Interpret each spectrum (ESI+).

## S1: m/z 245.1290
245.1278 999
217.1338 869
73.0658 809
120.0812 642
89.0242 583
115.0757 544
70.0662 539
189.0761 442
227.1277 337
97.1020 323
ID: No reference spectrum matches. Ranked ion formulas (unconfirmed): C14H17N2O2+, score 0.23. Mass differences fit CO to 217.1338. Small ions: 120.0812 C8H10N+, 97.1020 C7H13+, 73.0658 C4H9O+, 70.0662 C4H8N+. Commonly read as 120.0812 (phenylalanine immonium), 70.0662 (proline immonium), though other structures fit. Elutes at 370 s.

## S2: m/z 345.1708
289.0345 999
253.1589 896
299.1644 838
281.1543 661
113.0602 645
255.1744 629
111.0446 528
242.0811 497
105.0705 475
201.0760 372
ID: Reads as calcium adduct ion (CaC15H28N3O2Na+). (p = 0.65). Elutes at 370 s.

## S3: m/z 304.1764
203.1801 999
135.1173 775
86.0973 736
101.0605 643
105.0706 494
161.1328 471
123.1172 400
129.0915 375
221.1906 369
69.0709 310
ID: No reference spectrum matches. No formula scored well. Small ions: 135.1173 C10H15+, 123.1172 C9H15+, 101.0605 C5H9O2+, 86.0973 C5H12N+, 69.0709 C5H9+. Commonly read as 86.0973 (leucine or isoleucine immonium), though other structures fit. Elutes at 372 s.

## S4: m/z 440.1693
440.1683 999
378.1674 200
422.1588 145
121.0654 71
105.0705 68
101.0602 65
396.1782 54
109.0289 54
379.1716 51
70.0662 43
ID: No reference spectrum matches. Ranked ion formulas (unconfirmed): C22H27NNaO7+, score 0.20. Mass differences fit H2O to 422.1588. Small ions: 121.0654 C8H9O+, 105.0705 C8H9+, 70.0662 C4H8N+. Commonly read as 70.0662 (proline immonium), though other structures fit. Elutes at 372 s.

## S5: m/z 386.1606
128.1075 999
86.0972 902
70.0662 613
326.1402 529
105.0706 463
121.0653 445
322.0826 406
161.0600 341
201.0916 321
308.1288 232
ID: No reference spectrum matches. No formula scored well. Mass differences fit C2H4O2 to 326.1402. Small ions: 105.0706 C8H9+, 86.0972 C5H12N+, 70.0662 C4H8N+. Commonly read as 86.0972 (leucine or isoleucine immonium), 70.0662 (proline immonium), though other structures fit. Elutes at 373 s.

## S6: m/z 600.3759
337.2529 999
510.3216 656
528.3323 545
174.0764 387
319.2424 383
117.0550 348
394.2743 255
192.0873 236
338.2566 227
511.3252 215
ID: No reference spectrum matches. No formula scored well. Small ions: 117.0550 C5H9O3+. Elutes at 373 s.

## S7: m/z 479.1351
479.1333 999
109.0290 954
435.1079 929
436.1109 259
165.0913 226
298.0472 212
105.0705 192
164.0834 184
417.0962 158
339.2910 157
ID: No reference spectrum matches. Ranked ion formulas (unconfirmed): C26H23O9+, score 0.20. Small ions: 109.0290 C6H5O2+, 105.0705 C8H9+. Elutes at 373 s.

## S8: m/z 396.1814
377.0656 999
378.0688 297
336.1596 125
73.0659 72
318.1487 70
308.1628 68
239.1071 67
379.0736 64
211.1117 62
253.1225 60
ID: Reads as metal adduct ion. (p = 0.59). Elutes at 374 s.

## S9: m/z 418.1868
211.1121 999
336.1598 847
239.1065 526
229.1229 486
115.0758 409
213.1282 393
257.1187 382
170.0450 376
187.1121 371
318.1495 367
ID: Reads as calcium adduct ion (CaC16H32N3O7+). (p = 0.59). Elutes at 375 s.

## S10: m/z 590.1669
231.0653 999 C13H11O4+
232.0685 152
151.0390 103 C8H7O3+
173.0965 93 C12H13O+
147.0443 76 C9H7O2+
135.0807 44 C9H11O+
101.0604 36
217.0498 27
140.0712 27
255.1019 21
ID: Ion formula probably C31H28NO11+. (p = 0.73). Elutes at 375 s.

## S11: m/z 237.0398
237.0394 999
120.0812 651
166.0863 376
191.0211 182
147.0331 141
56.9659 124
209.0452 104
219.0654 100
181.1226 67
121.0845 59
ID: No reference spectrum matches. No formula scored well. Mass differences fit CO to 209.0452. Elutes at 375 s.

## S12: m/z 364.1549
121.0652 999 C8H9O+
115.0757 831 C6H11O2+
101.0606 729 C5H9O2+
105.0706 600 C8H9+
265.0346 458
73.0658 450 C4H9O+
268.1333 385 C17H18NO2+ loss of C5H4O2
302.1414 294
120.0810 268 C8H10N+
245.0694 264 C13H11NO4+•
ID: Ion formula probably C22H22NO4+. This spectrum alone may not be enough to confirm it. (p = 0.54). Elutes at 375 s.

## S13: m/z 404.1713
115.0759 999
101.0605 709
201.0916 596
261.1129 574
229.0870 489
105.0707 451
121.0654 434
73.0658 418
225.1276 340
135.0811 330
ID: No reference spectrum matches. Ranked ion formulas (unconfirmed): C21H26NO7+, score 0.47. Mass differences fit C8H13NO5 to 201.0916. Small ions: 135.0811 C9H11O+, 121.0654 C8H9O+, 115.0759 C6H11O2+, 105.0707 C8H9+, 101.0605 C5H9O2+, 73.0658 C4H9O+. Elutes at 376 s.

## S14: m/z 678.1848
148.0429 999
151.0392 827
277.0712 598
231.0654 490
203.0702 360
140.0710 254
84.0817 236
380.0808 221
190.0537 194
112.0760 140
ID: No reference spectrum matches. No formula scored well. Small ions: 84.0817 C5H10N+. Commonly read as 84.0817 (lysine or pipecolate immonium), though other structures fit. Elutes at 376 s.

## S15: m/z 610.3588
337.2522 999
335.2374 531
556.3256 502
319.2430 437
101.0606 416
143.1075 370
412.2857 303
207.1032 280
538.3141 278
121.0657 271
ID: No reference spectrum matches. Ranked ion formulas (unconfirmed): C32H52NO10+, score 0.46. Small ions: 143.1075 C8H15O2+, 121.0657 C8H9O+, 101.0606 C5H9O2+. Elutes at 376 s.

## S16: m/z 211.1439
211.1445 999 C11H19N2O2+ (precursor)
86.0972 409 C5H12N+
171.1016 359
99.0449 275 C5H7O2+
70.0662 165 C4H8N+
125.0966 108 C8H13O+ loss of C3H6N2O
83.0500 107 C5H7O+
73.0658 75 C4H9O+
153.0912 71 C9H13O2+ loss of C2H6N2
183.1497 65 C10H19N2O+ loss of CO
ID: Likely Cyclo(proline-leucine), CC(C)CC1NC(=O)C2CCCN2C1=O or a close isomer (C11H18N2O2, [M+H]+). A better scan would help confirm this. (p = 0.75). Elutes at 377 s.
Ranked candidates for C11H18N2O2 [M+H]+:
Cyclo(proline-leucine), CC(C)CC1NC(=O)C2CCCN2C1=O (0.40)
not listed (0.60)

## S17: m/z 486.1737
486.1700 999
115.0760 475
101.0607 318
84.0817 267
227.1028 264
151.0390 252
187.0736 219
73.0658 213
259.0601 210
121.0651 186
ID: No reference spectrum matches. No formula scored well. Small ions: 115.0760 C6H11O2+, 101.0607 C5H9O2+, 84.0817 C5H10N+, 73.0658 C4H9O+. Commonly read as 84.0817 (lysine or pipecolate immonium), though other structures fit. Elutes at 377 s.

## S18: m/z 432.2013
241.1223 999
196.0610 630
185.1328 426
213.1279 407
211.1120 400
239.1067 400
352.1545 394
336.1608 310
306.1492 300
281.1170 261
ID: Reads as calcium adduct ion (CaC17H34N3O7+). (p = 0.66). Elutes at 378 s.

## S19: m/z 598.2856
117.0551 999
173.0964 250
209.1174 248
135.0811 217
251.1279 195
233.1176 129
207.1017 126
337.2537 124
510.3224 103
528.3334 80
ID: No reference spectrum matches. Ranked ion formulas (unconfirmed): C29H44NO12+, score 0.47. Small ions: 135.0811 C9H11O+, 117.0551 C5H9O3+. Elutes at 378 s.

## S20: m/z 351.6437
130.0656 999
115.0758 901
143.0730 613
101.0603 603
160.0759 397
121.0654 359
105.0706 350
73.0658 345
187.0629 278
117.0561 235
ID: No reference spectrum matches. No formula scored well. Small ions: 130.0656 C9H8N+, 121.0654 C8H9O+, 105.0706 C8H9+, 101.0603 C5H9O2+, 73.0658 C4H9O+. Commonly read as 130.0656 (indole methylene), though other structures fit. Elutes at 379 s.

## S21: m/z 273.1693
73.0658 999 C4H9O+
95.0863 900 C7H11+
101.0605 673 C5H9O2+
71.0865 488 C5H11+
101.0241 437 C4H5O3+
113.0965 294 C7H13O+
129.0551 239 C6H9O3+
173.0810 230 C8H13O4+
155.0706 218 C8H11O3+
83.0865 206 C6H11+
ID: Ion formula probably C14H25O5+. (p = 0.83). Elutes at 379 s.

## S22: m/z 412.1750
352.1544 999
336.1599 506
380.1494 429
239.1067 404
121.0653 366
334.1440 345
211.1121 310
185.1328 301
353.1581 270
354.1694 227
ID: Reads as metal adduct ion. (p = 0.59). Elutes at 379 s.

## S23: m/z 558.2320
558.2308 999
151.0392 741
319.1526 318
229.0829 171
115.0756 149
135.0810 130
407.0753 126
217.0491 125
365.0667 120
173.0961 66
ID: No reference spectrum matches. No formula scored well. Elutes at 379 s.

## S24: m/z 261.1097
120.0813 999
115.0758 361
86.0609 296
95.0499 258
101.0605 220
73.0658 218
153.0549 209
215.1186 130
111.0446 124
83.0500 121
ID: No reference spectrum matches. No formula scored well. Small ions: 120.0813 C8H10N+, 101.0605 C5H9O2+, 95.0499 C6H7O+, 86.0609 C4H8NO+, 83.0500 C5H7O+, 73.0658 C4H9O+. Commonly read as 120.0813 (phenylalanine immonium), though other structures fit. Elutes at 379 s.

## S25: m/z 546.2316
546.2346 999 C28H36NO10+ (precursor)
336.1590 420 C21H22NO3+
457.1836 361
151.0391 283 C8H7O3+
148.0428 257
185.1326 234 C14H17+
173.0963 206 C12H13O+
454.1837 183 C22H30O10+•
319.1533 171 C18H23O5+
247.0950 159
ID: Ion formula probably C28H36NO10+. (p = 0.65). Elutes at 380 s.

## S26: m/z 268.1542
165.0543 999 C9H9O3+
136.0623 826
227.1394 622
153.0548 530 C8H9O3+
169.0864 449 C9H13O3+ loss of C5H9NO
86.0973 419 C5H12N+
135.0808 402 C9H11O+
127.0372 331
79.0552 328 C6H7+
163.0755 327 C10H11O2+
ID: Ion formula probably C14H22NO4+. (p = 0.84). Elutes at 380 s.

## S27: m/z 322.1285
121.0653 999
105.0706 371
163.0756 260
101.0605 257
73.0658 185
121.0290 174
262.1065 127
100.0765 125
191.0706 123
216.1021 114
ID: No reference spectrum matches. Ranked ion formulas (unconfirmed): C16H20NO6+, score 0.79. Under C16H20NO6+: fragment formulas: 216.1021 C13H14NO2+, 191.0706 C11H11O3+, 163.0756 C10H11O2+, 121.0653 C8H9O+, 121.0290 C7H5O2+, 105.0706 C8H9+, 101.0605 C5H9O2+, 100.0765 C5H10NO+, 73.0658 C4H9O+. Elutes at 380 s.

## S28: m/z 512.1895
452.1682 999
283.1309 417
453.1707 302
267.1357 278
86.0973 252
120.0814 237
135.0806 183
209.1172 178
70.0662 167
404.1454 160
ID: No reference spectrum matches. No formula scored well. Mass differences fit C2H4O2 to 452.1682. Small ions: 120.0814 C8H10N+, 86.0973 C5H12N+, 70.0662 C4H8N+. Commonly read as 120.0814 (phenylalanine immonium), 86.0973 (leucine or isoleucine immonium), 70.0662 (proline immonium), though other structures fit. Elutes at 381 s.

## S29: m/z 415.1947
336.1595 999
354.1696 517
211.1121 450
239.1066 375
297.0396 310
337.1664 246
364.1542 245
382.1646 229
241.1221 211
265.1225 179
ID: Reads as calcium adduct ion (CaC18H35N2O4S+). (p = 0.58). Elutes at 381 s.

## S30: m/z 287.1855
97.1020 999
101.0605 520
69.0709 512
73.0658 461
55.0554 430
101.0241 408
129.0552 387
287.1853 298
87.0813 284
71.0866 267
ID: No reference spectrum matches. No formula scored well. Small ions: 101.0605 C5H9O2+, 101.0241 C4H5O3+, 97.1020 C7H13+, 87.0813 C5H11O+, 73.0658 C4H9O+, 71.0866 C5H11+, 69.0709 C5H9+, 55.0554 C4H7+. Elutes at 381 s.

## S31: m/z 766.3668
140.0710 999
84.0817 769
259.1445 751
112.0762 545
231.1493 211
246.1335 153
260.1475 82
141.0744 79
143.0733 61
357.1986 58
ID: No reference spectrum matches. No formula scored well. Small ions: 112.0762 C6H10NO+, 84.0817 C5H10N+. Commonly read as 84.0817 (lysine or pipecolate immonium), though other structures fit. Elutes at 381 s.

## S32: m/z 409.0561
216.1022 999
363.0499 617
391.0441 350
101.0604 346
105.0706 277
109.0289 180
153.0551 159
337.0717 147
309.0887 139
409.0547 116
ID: Ion formula probably C21H13O9+. A better scan would help confirm this. Elutes at 382 s.

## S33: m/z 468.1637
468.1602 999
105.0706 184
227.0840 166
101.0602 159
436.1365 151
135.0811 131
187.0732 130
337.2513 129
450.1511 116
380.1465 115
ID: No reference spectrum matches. Ranked ion formulas (unconfirmed): C23H27NNaO8+, score 0.46. Small ions: 135.0811 C9H11O+, 105.0706 C8H9+, 101.0602 C5H9O2+. Elutes at 382 s.

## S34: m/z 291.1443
97.1020 999 C7H13+
175.1332 480 C9H19O3+
89.0242 178 C3H5O3+
115.1122 125 C7H15O+
98.1053 96
55.0553 73 C4H7+
105.0705 66 C8H9+
69.0709 63 C5H9+
176.1366 49
193.0863 41 C11H13O3+ loss of C2H10O4
ID: Ion C13H23O7+, likely [M+H]+ of C13H22O7; structure open. (p = 0.78). Elutes at 382 s.

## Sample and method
Source: Fusarium fujikuroi
Acquired on: Q Exactive
This injection: medium: low-nitrogen ICI medium (6 mM NH4NO3); material: culture extract; treatment: unconditioned medium control
Data set: Fusarium
